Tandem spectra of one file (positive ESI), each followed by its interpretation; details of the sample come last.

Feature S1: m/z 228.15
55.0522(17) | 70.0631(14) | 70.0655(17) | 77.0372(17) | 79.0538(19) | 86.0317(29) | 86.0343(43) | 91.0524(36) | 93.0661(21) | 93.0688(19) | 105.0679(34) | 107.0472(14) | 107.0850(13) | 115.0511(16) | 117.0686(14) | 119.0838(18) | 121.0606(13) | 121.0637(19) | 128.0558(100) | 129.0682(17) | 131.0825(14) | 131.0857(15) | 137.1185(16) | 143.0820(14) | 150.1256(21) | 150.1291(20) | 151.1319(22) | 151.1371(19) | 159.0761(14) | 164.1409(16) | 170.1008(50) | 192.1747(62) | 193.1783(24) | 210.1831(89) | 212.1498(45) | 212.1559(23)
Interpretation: Small ions: 70.0655 C4H8N+. Eluted at 14.5 min.

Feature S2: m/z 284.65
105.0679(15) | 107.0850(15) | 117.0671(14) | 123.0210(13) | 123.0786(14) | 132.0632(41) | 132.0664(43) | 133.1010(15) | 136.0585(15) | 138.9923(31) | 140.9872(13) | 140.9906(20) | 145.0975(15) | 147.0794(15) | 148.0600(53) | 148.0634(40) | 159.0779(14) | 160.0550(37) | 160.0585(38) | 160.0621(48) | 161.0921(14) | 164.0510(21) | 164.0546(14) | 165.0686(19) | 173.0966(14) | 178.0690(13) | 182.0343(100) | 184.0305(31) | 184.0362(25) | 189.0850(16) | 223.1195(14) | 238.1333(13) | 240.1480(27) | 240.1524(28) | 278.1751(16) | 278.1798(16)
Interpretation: Unassigned. Eluted at 14.5 min.

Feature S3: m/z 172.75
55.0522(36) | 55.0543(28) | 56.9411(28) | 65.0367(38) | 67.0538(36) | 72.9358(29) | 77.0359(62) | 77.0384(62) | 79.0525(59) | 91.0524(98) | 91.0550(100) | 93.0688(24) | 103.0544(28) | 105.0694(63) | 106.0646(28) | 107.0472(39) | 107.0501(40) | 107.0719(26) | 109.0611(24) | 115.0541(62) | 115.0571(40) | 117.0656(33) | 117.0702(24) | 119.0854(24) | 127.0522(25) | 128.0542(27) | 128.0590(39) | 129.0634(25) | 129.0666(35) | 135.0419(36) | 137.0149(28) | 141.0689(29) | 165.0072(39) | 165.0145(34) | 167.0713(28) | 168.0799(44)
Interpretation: No confident match or formula. Eluted at 14.5 min.

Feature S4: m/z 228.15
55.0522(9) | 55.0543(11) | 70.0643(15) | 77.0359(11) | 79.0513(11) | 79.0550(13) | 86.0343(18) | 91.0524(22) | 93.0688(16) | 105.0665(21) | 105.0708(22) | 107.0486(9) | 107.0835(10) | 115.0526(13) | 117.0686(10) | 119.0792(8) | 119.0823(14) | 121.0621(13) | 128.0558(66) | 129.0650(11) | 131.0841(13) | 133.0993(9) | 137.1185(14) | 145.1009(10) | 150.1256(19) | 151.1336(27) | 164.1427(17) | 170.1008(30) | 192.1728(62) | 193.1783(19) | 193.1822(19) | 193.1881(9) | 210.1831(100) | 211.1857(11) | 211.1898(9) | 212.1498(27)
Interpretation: Small ions: 55.0543 C4H7+. Eluted at 14.5 min.

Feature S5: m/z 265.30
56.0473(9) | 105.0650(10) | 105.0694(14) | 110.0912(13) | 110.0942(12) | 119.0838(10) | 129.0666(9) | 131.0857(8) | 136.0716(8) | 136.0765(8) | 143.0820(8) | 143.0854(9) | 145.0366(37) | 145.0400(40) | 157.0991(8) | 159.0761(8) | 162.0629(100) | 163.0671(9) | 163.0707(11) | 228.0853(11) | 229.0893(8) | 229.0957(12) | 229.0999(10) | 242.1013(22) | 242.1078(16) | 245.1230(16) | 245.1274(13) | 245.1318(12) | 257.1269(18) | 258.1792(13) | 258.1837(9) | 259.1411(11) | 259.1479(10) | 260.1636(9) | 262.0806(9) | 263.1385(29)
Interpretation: No annotation. Eluted at 14.5 min.

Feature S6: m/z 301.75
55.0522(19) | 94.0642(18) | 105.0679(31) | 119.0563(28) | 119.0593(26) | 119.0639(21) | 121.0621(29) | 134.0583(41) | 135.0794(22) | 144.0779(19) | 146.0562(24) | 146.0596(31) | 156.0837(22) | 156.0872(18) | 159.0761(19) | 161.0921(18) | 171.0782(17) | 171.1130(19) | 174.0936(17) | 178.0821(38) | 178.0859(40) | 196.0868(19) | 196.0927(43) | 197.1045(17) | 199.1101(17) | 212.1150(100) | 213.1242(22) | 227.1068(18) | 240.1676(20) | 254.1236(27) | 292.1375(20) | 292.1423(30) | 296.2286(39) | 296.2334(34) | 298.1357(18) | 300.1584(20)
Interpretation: Unassigned. Eluted at 14.5 min.

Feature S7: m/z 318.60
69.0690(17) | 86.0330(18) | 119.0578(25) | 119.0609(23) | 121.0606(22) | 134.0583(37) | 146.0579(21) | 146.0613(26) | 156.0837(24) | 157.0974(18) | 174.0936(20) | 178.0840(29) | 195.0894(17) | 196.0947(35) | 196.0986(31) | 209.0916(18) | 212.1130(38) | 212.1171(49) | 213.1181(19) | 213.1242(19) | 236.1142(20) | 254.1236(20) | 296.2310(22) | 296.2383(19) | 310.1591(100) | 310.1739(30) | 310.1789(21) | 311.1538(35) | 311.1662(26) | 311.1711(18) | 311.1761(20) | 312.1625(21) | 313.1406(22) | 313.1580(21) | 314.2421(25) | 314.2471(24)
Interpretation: No confident match or formula. Eluted at 14.5 min.

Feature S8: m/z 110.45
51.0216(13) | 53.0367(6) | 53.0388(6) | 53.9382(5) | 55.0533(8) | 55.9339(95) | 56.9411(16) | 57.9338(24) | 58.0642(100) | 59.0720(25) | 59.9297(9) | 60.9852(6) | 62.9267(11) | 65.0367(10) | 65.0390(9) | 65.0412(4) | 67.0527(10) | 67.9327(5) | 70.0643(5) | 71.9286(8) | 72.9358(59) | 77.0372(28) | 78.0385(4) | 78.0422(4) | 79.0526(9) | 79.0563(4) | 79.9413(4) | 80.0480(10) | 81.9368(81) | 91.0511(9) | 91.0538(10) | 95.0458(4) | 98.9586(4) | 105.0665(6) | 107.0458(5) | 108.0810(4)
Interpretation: No annotation. Eluted at 14.5 min.

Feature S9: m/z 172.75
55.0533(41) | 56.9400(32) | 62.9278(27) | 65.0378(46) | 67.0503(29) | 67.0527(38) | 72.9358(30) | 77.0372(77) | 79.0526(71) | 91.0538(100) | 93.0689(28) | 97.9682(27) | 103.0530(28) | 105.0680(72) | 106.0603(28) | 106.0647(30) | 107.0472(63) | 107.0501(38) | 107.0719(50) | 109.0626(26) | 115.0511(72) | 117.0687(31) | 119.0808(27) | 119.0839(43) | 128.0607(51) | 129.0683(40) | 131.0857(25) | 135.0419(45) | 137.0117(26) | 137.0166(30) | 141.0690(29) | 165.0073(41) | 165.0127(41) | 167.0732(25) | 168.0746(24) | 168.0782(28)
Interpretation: Not annotated. Eluted at 14.5 min.

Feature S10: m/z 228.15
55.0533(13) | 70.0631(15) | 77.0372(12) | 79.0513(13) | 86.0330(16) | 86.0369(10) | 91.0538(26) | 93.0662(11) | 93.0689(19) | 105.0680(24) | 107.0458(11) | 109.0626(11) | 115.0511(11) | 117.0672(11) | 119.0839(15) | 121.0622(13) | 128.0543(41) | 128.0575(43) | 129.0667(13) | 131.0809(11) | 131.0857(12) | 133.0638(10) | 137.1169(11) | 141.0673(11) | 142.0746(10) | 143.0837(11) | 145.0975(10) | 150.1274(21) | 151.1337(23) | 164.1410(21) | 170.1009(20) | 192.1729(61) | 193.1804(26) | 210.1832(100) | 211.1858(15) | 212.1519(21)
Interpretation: Small ions: 150.1274 C10H16N+. Eluted at 14.5 min.

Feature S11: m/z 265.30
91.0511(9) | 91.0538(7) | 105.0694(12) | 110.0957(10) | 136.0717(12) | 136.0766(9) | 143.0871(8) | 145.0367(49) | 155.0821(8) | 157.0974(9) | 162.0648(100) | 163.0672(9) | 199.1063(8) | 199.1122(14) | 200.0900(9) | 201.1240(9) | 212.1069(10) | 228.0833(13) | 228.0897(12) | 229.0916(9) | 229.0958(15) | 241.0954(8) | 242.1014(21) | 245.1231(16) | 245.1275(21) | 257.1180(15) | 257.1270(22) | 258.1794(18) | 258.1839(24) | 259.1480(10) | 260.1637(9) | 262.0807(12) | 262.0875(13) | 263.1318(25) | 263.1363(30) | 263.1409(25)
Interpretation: No annotation. Eluted at 14.5 min.

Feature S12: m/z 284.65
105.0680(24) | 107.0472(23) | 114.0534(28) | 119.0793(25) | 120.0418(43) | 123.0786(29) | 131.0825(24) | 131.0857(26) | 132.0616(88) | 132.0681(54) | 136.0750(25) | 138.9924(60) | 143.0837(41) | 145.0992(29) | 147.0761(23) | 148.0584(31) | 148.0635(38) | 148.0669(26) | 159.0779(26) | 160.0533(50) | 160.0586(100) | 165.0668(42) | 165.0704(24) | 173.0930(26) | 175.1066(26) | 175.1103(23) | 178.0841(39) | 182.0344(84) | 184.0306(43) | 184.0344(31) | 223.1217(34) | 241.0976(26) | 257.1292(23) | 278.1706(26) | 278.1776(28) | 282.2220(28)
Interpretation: No annotation. Eluted at 14.5 min.

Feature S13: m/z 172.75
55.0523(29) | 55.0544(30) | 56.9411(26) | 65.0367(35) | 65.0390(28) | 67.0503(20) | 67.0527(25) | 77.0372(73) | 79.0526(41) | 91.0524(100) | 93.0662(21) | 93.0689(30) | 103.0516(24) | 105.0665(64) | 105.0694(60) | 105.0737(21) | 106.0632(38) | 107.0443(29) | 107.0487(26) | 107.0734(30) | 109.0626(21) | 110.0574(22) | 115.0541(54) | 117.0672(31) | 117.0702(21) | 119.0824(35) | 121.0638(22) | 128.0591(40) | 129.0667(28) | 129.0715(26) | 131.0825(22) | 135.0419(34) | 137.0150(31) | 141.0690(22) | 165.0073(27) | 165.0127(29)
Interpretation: Unknown. Eluted at 14.5 min.

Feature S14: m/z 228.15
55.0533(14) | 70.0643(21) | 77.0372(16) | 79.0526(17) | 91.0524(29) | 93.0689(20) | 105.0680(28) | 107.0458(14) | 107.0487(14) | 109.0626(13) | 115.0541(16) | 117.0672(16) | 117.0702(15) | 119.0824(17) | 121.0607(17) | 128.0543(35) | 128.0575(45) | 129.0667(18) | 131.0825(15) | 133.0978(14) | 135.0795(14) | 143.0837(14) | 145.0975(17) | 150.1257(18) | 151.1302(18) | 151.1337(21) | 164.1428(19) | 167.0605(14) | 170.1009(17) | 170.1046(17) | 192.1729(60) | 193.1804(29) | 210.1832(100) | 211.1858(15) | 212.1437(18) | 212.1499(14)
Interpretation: Small ions: 117.0702 C9H9+, 115.0541 C9H7+. Eluted at 14.5 min.

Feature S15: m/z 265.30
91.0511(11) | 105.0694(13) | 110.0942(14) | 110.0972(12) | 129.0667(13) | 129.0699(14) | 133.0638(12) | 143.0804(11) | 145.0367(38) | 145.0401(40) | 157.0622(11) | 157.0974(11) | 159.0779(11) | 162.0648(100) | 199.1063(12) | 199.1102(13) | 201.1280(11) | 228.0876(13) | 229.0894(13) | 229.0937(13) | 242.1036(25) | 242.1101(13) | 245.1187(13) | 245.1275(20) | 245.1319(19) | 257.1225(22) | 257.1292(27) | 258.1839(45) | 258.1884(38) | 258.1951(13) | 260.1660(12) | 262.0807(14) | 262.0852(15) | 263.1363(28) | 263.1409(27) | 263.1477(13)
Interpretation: Unassigned. Eluted at 14.5 min.

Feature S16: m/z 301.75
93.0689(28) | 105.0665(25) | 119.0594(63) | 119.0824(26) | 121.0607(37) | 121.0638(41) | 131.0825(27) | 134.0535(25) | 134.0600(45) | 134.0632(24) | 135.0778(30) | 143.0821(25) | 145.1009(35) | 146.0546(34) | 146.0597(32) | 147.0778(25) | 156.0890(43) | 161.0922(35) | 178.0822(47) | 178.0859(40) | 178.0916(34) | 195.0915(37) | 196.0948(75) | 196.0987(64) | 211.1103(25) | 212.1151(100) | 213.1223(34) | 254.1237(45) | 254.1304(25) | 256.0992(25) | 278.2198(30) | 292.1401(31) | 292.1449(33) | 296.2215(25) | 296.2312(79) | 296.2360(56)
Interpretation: Unassigned. Eluted at 14.5 min.

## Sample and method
Study organism: Water
Preparation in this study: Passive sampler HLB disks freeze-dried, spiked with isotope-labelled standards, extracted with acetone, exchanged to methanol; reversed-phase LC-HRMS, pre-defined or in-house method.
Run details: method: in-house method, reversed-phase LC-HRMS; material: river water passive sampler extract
Tags: Network
